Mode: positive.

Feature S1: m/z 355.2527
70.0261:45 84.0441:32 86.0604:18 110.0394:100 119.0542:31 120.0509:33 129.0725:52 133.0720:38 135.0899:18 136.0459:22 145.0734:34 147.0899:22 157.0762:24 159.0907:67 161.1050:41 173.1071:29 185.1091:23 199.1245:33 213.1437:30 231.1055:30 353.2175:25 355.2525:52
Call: By mass alone: 86.0604 C4H8NO+, 84.0441 C4H6NO+. Commonly read as 84.0441 (glutamate or glutamine fragment), though other structures fit. No confident formula. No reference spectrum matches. Elutes at 4.1 min.

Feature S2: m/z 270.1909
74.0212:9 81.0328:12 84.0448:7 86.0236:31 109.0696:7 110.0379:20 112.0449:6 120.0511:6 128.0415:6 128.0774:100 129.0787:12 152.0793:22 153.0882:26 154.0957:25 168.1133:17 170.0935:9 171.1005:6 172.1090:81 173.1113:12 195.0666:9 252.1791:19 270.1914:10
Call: Mass differences fit H2O to 252.1791. By mass alone: 84.0448 C4H6NO+. No confident formula. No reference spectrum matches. Elutes at 4.1 min.

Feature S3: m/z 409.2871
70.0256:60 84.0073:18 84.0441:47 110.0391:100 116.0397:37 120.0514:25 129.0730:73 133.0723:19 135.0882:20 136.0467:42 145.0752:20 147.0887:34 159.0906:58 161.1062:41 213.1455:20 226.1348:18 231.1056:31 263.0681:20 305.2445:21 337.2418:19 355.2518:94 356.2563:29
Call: By mass alone: 145.0752 C9H9N2+, 84.0441 C4H6NO+, 84.0073 C3H2NO2+. Commonly read as 84.0441 (glutamate or glutamine fragment), though other structures fit. No confident formula. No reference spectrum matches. Elutes at 4.1 min.

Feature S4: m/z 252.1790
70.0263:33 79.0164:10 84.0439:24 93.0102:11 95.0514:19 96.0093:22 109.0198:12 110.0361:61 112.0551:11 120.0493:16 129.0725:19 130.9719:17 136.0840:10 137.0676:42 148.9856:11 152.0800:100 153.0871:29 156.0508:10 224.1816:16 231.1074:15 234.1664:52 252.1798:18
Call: No confident formula. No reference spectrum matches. Elutes at 4.2 min.

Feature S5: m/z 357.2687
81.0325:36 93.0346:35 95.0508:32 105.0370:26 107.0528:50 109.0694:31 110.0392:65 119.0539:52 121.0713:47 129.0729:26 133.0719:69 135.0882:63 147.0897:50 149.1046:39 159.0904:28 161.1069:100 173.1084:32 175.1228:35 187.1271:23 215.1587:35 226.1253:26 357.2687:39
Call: No confident formula. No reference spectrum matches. Elutes at 4.3 min.

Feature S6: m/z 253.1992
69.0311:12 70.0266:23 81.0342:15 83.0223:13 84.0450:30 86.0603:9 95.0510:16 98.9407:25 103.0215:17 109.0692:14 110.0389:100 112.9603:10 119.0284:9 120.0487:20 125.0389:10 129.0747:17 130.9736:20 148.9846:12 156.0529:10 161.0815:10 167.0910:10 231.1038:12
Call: By mass alone: 86.0603 C4H8NO+. No confident formula. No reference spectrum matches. Elutes at 4.3 min.

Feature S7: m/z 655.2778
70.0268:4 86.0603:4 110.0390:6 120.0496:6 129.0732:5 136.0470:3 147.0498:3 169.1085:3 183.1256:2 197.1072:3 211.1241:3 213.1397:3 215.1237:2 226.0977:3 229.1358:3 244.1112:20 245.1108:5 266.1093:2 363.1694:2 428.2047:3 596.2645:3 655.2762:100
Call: By mass alone: 86.0603 C4H8NO+. No confident formula. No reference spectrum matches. Elutes at 4.3 min.

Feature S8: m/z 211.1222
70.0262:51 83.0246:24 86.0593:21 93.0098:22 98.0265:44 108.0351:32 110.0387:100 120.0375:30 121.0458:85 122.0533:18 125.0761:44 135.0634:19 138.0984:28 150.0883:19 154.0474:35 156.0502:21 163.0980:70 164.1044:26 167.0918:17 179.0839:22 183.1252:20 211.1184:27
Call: No confident formula. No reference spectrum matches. Elutes at 4.3 min.

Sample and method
Organism or sample type: Paenibacillus
Mass spectrometer: impact HD
Time: 48 h
Treatment: coffee extract
Material: bacterial culture extract
Medium: BHI
Data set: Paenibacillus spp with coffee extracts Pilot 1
